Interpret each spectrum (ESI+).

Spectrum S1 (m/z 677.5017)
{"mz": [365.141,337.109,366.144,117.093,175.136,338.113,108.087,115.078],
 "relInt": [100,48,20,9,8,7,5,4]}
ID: Ion formula probably C37H70N2NaO7+. This scan alone may not settle the call. tR 541 s.

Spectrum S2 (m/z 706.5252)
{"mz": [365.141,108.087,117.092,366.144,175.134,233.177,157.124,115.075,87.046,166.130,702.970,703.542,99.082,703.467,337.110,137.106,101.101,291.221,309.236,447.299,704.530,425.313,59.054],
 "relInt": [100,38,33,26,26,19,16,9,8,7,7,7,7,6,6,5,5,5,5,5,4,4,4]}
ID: Low-mass fragments fit 99.082 C6H11O+, 87.046 C4H7O2+. Formula: undetermined. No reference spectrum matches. tR 551 s.

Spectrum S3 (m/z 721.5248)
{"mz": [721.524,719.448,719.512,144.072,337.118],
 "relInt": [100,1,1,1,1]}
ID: Ion formula probably C40H74NaO9+. Another ion of the same compound would help confirm this. tR 467 s.

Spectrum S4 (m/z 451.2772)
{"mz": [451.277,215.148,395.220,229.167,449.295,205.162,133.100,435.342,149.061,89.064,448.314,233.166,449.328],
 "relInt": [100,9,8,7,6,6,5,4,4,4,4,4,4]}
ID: Ion formula probably C27H40NaO4+. Another ion of the same compound would help confirm this. tR 471 s.

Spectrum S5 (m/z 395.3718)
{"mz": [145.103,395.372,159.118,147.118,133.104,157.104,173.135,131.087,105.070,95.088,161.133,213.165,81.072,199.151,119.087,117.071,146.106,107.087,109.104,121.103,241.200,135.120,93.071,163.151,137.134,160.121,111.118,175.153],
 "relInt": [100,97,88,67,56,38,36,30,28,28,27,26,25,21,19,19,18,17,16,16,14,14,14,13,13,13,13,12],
 "annotation": ["C11H13+","precursor","C12H15+","C11H15+","","","C13H17+","C10H11+","C8H9+","","C12H17+","C16H21+","C6H9+","C15H19+","C9H11+","C9H9+","","C8H11+","","","","","C7H9+","","C10H17+","","C8H15+",""]}
ID: Ion formula probably C29H47+. This scan alone may not settle the call. tR 554 s.
Structure candidates, most likely first: Ikshusterol, CCC(CCC(C)C1CCC2C3C(O)C=C4CC(O)CCC4(C)C3CCC12C)C(C)C as [M+H-2H2O]+ 15%; Stigmast-4-ene-3,6-diol, CCC(CCC(C)C1CCC2C3CC(O)C4=CC(O)CCC4(C)C3CCC12C)C(C)C as [M+H-2H2O]+ 4%; CCC(CCC(C)C1CCC2C3C=CC4=CC=CCC4(C)C3CCC12C)C(C)C as [M+H]+ 3%; other 78%

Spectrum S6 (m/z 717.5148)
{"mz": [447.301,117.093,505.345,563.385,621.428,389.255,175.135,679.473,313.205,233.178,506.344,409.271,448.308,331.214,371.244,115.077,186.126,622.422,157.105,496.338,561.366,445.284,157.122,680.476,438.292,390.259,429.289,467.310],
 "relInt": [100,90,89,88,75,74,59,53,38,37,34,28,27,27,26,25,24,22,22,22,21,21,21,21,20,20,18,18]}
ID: Low-mass fragments fit 117.093 C6H13O2+. Formula: undetermined. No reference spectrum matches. tR 553 s.

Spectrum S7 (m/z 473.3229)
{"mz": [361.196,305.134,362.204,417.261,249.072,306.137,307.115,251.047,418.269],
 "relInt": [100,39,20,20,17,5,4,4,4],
 "annotation": ["C21H30O3P+","C17H22O3P+","","","","","","",""]}
ID: Likely formula C29H45O3P ([M+H]+, ion C29H46O3P+). This scan alone may not settle the call. tR 557 s.
Structure candidates for C29H45O3P [M+H]+, most likely first: CC(C)(C)c1ccc(OP(C)(=O)Oc2ccc(C(C)(C)C)cc2C(C)(C)C)c(C(C)(C)C)c1 18%; bis(2,4-ditert-butylphenyl) methyl phosphite, COP(Oc1ccc(C(C)(C)C)cc1C(C)(C)C)Oc1ccc(C(C)(C)C)cc1C(C)(C)C 10%; Cc1cc(C(C)(C)C)c(OP(O)Oc2ccc(C(C)(C)C)cc2C(C)(C)C)c(C(C)(C)C)c1 8%; other 64%

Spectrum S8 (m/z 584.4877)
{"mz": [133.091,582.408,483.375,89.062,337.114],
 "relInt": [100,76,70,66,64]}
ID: Ion formula probably C34H66NO6+. tR 485 s.

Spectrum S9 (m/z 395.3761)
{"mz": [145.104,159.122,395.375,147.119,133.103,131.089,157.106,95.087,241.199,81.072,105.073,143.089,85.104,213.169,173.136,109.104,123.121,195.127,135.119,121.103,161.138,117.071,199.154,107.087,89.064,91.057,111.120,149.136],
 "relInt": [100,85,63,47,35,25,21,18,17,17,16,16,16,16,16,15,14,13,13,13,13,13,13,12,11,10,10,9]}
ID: Low-mass fragments fit 135.119 C10H15+, 121.103 C9H13+, 107.087 C8H11+, 95.087 C7H11+. Formula: undetermined. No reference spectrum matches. tR 466 s.

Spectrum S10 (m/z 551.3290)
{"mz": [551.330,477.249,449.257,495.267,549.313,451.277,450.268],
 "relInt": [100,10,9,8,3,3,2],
 "annotation": ["precursor","C30H34FO4+ (C3H10N2 lost)","","C29H36FN2O4+ (C4H8 lost)","","","C28H36NO4+"]}
ID: Likely formula C33H43FN2O4 ([M+H]+, ion C33H44FN2O4+). This scan alone may not settle the call. tR 505 s.
Structure candidates for C33H43FN2O4 [M+H]+, most likely first: Cc1nc2c(cc(C3CCC(C)(C)CC3)n2C)c(-c2cc(F)c3c(c2C)CCCO3)c1C(OC(C)(C)C)C(=O)O 27%; other 73%

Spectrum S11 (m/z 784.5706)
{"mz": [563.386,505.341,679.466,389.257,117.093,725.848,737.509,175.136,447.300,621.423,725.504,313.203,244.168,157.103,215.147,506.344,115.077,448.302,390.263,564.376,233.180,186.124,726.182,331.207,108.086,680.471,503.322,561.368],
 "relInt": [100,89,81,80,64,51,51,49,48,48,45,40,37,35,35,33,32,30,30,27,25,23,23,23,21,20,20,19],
 "annotation": ["","","","","C6H13O2+","","","","C27H44O3P+","","C41H74O6PS+ (C3H9N lost)","","C16H22NO+","C12H13+","C12H23OS+","","C6H11O2+","","","","","","","","","","","C30H58O5PS+"]}
ID: Tentatively arachidonoyl monothiophosphatidylcholine, CCCCCC=CCC=CCC=CCC=CCCCC(=O)SC(COCCCCCCCCCCCCCCCC)COP(=O)(O)OCC[N+](C)(C)C or a related isomer (C44H83NO6PS, [M]+). This scan alone may not settle the call. tR 577 s.
Structure candidates for C44H83NO6PS [M]+, most likely first: arachidonoyl monothiophosphatidylcholine, CCCCCC=CCC=CCC=CCC=CCCCC(=O)SC(COCCCCCCCCCCCCCCCC)COP(=O)(O)OCC[N+](C)(C)C 27%; other 73%

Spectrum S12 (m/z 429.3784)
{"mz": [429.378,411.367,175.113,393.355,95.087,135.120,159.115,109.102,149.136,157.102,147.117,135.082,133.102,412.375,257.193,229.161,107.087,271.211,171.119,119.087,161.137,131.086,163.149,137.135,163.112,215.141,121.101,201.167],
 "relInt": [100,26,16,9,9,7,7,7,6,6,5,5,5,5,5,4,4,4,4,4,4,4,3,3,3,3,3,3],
 "annotation": ["precursor","C29H47O+ (H2O lost)","C12H15O+","C29H45+ (2 H2O lost)","C7H11+","","C12H15+","C8H13+","","C12H13+","C11H15+","C9H11O+","C10H13+","","C18H25O+","C16H21O+","C8H11+","","C13H15+","C9H11+","","C10H11+","C12H19+","","C11H15O+","","C9H13+",""]}
ID: Likely formula C29H48O2 ([M+H]+, ion C29H49O2+). Likely class: Steroids and steroid derivatives. This scan alone may not settle the call. tR 564 s.
Structure candidates for C29H48O2 [M+H]+, most likely first: CCC(CCC(C)C1CCC2C3C(=O)C=C4CC(O)CCC4(C)C3CCC12C)C(C)C 27%; CCC(CCC(C)C1CCC2C3C(C=O)=C4CC(O)CCC4(C)C3CCC12C)C(C)C 8%; Stigmastane-3,6-dione, CCC(CCC(C)C1CCC2C3CC(=O)C4CC(=O)CCC4(C)C3CCC12C)C(C)C 4%; CCC(CCC(C)C1CCC2C3C(=O)C(=O)C4CCCCC4(C)C3CCC12C)C(C)C 3%; other 58%

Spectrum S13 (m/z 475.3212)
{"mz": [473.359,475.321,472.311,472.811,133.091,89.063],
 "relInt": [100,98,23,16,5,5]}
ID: Ion formula probably C27H43N2O5+. The call may need more than this one scan. Some main peaks are unassigned, so the spectrum may be mixed. tR 431 s.

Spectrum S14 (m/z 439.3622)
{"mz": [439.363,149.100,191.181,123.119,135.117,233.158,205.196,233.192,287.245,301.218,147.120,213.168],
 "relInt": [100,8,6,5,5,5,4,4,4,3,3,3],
 "annotation": ["","","C14H23+","C9H15+","C10H15+","","C15H25+","C16H25O+","","C20H29O2+","",""]}
ID: Composition C30H47O2+; not identified further. This scan alone may not settle the call. tR 546 s.

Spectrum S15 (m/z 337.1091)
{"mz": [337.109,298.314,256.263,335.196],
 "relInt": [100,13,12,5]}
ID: Ion formula probably C18H18NaO5+. This scan alone may not settle the call. tR 544 s.

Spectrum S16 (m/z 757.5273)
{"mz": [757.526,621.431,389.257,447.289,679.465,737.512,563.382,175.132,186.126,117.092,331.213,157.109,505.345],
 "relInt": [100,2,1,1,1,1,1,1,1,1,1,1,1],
 "annotation": ["precursor","","","","","","","C9H19O3+","","C6H13O2+","","",""]}
ID: Ion formula probably C42H75N2NaO6P+. Another ion of the same compound would help confirm this. tR 563 s.

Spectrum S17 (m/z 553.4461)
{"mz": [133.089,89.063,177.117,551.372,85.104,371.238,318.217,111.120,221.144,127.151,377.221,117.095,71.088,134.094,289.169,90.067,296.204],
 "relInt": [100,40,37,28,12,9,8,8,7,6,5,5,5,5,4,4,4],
 "annotation": ["","","","","","C15H35N2O8+","","","","","","","C5H11+","","","","C20H26NO+"]}
ID: Ion formula probably C28H61N2O8+. Another ion of the same compound would help confirm this. tR 438 s.

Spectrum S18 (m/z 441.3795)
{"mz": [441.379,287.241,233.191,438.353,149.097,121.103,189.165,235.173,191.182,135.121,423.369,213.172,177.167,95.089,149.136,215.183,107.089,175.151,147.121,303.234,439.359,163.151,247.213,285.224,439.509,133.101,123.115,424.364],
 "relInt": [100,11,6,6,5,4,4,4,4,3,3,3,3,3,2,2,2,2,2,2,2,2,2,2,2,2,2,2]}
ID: Precursor loses H2O to 423.369. Low-mass fragments fit 121.103 C9H13+. Formula: undetermined. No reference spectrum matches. tR 536 s.

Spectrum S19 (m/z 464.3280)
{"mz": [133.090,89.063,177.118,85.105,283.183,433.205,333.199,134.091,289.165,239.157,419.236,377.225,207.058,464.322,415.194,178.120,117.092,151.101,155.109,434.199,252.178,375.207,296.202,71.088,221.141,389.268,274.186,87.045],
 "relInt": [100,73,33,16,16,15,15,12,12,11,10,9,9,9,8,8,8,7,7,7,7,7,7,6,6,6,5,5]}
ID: Low-mass fragments fit 87.045 C4H7O2+, 71.088 C5H11+. Formula: undetermined. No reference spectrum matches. tR 440 s.

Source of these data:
Sample origin: Homo sapiens
Mass spectrometer: maXis
Preparation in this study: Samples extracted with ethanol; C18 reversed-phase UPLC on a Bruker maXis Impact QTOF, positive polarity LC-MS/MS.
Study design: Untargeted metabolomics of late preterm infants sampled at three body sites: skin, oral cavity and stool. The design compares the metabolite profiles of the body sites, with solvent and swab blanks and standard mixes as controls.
Material: skin swab
Clinical group: healthy late preterm infant
Method: C18 RP-UPLC maXis Impact positive mode
Accession: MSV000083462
